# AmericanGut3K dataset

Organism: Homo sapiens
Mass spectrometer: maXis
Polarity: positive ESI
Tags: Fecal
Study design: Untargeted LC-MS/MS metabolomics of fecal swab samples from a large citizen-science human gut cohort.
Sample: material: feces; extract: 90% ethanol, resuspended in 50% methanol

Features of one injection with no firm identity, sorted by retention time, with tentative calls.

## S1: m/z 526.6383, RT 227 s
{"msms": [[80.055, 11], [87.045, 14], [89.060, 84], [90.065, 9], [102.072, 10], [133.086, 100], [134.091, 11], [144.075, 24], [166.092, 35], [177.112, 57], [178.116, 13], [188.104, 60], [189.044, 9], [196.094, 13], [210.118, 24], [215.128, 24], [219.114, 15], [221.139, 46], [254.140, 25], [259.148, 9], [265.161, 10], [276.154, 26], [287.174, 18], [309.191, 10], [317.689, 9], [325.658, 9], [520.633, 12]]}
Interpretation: Fragments with one fitting formula: 133.086 C6H13O3+, 89.060 C4H9O2+. Often a marker: 133.086 (polyethylene glycol unit), 89.060 (polyethylene glycol unit); isomers are possible. No confident formula. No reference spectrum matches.

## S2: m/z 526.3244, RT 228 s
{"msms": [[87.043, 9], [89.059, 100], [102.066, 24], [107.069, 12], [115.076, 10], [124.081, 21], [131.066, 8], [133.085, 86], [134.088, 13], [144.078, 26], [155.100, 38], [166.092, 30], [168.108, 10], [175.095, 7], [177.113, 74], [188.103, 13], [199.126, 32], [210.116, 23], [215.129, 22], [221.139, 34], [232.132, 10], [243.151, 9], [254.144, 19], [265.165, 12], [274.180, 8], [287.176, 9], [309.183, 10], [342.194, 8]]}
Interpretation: Best ion formula, uncertain: C24H48NO11+. This scan alone may not settle the call.

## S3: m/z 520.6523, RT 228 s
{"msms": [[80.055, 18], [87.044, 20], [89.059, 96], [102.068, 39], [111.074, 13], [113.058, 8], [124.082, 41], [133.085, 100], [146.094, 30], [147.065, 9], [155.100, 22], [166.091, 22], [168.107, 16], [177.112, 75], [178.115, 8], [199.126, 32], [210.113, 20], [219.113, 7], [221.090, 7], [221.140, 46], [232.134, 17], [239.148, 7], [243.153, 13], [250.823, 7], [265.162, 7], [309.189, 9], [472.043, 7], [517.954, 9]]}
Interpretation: Fragments with one fitting formula: 89.059 C4H9O2+, 87.044 C4H7O2+. Often a marker: 89.059 (polyethylene glycol unit); isomers are possible. No confident formula. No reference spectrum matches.

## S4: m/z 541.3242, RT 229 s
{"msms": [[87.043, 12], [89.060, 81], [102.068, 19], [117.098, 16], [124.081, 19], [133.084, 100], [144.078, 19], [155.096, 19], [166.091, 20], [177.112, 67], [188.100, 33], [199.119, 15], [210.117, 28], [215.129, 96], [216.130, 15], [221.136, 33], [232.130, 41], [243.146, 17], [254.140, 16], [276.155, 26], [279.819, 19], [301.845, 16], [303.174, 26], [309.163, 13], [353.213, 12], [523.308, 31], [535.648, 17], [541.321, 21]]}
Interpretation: Best ion formula, uncertain: C25H49O12+. This scan alone may not settle the call.

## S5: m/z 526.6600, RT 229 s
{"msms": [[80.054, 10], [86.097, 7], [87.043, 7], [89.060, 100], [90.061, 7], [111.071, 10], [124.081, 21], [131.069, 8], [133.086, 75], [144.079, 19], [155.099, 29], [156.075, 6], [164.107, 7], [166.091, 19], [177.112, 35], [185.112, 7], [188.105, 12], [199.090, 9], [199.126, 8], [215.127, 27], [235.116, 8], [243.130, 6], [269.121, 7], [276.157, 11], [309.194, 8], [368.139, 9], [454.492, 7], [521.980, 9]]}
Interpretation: Fragments with one fitting formula: 89.060 C4H9O2+, 87.043 C4H7O2+, 86.097 C5H12N+. Often a marker: 89.060 (polyethylene glycol unit); isomers are possible. No confident formula. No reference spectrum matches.

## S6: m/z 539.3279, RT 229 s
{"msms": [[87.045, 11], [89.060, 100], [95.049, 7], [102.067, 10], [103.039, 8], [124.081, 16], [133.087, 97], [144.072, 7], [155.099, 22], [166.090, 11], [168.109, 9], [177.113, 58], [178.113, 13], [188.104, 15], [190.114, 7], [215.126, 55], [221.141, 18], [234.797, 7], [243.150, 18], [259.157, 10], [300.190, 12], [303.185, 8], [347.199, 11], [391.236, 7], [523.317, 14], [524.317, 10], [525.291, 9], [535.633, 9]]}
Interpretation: Fragments with one fitting formula: 103.039 C4H7O3+, 95.049 C6H7O+, 89.060 C4H9O2+, 87.045 C4H7O2+. Often a marker: 89.060 (polyethylene glycol unit); isomers are possible. No confident formula. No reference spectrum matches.

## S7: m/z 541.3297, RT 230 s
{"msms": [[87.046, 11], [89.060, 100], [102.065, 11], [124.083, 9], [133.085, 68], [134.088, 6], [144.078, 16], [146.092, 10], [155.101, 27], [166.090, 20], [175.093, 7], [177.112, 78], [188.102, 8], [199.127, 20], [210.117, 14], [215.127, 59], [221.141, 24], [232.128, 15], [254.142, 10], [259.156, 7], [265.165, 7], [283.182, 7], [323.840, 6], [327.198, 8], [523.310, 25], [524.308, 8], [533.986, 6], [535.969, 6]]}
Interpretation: Fragments with one fitting formula: 146.092 C5H12N3O2+, 89.060 C4H9O2+. Often a marker: 89.060 (polyethylene glycol unit); isomers are possible. No confident formula. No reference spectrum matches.

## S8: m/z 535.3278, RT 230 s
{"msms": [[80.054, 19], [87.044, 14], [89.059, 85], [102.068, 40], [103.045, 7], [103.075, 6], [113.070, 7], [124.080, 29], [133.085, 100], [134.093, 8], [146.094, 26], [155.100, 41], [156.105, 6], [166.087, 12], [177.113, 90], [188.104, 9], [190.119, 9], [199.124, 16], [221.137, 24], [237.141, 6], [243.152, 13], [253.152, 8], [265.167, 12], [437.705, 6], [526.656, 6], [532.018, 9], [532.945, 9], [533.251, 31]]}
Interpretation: Best ion formula, uncertain: C30H47O8+. This scan alone may not settle the call.

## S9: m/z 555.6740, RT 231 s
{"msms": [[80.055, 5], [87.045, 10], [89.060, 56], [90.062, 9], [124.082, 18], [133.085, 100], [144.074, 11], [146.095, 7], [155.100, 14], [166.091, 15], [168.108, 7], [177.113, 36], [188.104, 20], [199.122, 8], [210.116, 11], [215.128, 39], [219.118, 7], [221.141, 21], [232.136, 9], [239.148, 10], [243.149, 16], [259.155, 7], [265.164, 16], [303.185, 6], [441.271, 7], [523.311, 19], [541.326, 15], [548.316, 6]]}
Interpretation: Fragments with one fitting formula: 89.060 C4H9O2+, 87.045 C4H7O2+. Often a marker: 89.060 (polyethylene glycol unit); isomers are possible. No confident formula. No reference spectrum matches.

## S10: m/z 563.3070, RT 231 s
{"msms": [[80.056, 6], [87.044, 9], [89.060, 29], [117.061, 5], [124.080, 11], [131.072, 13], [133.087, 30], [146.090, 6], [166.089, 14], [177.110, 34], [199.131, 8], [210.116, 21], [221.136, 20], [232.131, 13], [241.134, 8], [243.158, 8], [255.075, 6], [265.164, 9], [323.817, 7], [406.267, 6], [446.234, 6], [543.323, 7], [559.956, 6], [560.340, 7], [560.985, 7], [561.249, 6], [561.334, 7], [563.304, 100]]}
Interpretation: Best ion formula, uncertain: C27H47O12+. This scan alone may not settle the call.

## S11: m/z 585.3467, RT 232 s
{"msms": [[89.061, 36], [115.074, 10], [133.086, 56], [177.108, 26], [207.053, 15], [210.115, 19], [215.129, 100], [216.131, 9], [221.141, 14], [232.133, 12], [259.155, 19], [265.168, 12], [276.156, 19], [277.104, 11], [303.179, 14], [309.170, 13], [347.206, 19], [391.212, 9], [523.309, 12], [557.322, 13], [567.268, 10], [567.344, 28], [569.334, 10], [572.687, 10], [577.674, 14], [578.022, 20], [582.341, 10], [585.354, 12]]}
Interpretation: C27H53O13+; most likely C27H52O13 as [M+H]+. No structure assigned. This scan alone may not settle the call.
Candidates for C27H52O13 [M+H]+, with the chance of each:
C#CCOCCOCCOCCOCCOCCOCCOCCOCCOCCOCCOCCOCCO (31%)
none of these (69%)

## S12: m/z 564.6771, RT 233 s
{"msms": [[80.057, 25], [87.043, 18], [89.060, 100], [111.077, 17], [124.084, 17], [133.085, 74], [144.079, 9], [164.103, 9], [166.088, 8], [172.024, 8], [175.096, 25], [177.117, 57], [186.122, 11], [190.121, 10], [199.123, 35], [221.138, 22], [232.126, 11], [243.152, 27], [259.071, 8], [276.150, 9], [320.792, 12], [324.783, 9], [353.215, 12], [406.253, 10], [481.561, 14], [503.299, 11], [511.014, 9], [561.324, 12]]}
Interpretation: Fragments with one fitting formula: 172.024 C6H6NO5+, 89.060 C4H9O2+, 87.043 C4H7O2+. Often a marker: 89.060 (polyethylene glycol unit); isomers are possible. No confident formula. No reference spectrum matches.

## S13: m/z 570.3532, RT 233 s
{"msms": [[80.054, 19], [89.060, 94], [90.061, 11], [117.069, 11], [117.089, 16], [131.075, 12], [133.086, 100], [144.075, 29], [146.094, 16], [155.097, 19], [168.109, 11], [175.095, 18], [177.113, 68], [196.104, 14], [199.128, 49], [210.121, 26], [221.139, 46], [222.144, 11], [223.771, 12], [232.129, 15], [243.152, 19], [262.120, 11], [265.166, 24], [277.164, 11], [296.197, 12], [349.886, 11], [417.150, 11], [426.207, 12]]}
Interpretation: Fragments with one fitting formula: 133.086 C6H13O3+, 89.060 C4H9O2+. Often a marker: 133.086 (polyethylene glycol unit), 89.060 (polyethylene glycol unit); isomers are possible. No confident formula. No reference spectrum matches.

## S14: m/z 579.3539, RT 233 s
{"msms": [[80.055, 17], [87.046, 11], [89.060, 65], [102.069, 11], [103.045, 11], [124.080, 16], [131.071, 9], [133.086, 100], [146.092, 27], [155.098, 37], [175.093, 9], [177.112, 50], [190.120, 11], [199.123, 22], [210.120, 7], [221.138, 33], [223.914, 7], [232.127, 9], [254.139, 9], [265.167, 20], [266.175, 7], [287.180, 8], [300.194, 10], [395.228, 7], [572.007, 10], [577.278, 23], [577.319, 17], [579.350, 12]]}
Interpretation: Best ion formula, uncertain: C32H51O9+. This scan alone may not settle the call.

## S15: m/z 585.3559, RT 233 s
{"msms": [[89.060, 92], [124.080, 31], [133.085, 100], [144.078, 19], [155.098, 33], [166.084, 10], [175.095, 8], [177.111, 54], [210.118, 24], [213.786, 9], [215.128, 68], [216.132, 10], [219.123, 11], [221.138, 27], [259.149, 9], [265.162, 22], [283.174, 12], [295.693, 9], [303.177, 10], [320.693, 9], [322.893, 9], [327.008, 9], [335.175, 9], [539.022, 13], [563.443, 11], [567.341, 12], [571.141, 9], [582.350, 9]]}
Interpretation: Fragments with one fitting formula: 89.060 C4H9O2+. Often a marker: 89.060 (polyethylene glycol unit); isomers are possible. No confident formula. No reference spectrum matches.

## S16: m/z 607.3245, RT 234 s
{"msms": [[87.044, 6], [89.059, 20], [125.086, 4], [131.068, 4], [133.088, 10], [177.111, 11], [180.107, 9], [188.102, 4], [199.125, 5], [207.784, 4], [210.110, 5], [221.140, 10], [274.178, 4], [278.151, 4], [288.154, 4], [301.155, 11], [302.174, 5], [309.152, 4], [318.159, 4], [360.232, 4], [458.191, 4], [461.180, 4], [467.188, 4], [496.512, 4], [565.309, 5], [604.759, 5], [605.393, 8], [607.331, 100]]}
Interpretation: Fragments with one fitting formula: 89.059 C4H9O2+, 87.044 C4H7O2+. Often a marker: 89.059 (polyethylene glycol unit); isomers are possible. No confident formula. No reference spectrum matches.

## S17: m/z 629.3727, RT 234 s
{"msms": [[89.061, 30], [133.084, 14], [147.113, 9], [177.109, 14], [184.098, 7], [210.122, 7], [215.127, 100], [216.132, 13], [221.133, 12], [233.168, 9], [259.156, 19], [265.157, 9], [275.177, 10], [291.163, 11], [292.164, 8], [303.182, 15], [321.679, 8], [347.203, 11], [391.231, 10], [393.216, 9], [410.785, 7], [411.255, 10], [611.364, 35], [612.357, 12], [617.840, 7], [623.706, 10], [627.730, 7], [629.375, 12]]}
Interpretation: C29H57O14+; most likely C29H56O14 as [M+H]+. No structure assigned. This scan alone may not settle the call.
Candidates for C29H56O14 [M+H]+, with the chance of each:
C#CCOCCOCCOCCOCCOCCOCCOCCOCCOCCOCCOCCOCCOCCO (35%)
none of these (65%)

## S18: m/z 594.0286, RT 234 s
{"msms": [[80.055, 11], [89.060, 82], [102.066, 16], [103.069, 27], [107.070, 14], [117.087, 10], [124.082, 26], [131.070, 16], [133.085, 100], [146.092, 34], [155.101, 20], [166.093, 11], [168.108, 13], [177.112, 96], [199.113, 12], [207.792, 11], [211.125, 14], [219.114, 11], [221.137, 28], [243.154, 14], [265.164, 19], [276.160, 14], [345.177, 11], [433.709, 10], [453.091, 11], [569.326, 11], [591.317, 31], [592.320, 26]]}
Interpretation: Fragments with one fitting formula: 107.070 C4H11O3+, 102.066 C3H8N3O+, 89.060 C4H9O2+. Often a marker: 89.060 (polyethylene glycol unit); isomers are possible. No confident formula. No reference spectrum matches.

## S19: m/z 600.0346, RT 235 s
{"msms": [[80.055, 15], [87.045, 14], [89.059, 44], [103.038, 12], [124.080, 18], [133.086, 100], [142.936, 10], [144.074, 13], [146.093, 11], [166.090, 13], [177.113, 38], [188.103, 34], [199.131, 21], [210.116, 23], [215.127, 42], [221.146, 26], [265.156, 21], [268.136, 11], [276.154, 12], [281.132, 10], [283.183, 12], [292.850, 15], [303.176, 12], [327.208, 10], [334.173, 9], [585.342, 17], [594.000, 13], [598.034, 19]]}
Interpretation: Fragments with one fitting formula: 103.038 C4H7O3+, 89.059 C4H9O2+. Often a marker: 89.059 (polyethylene glycol unit); isomers are possible. No confident formula. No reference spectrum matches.
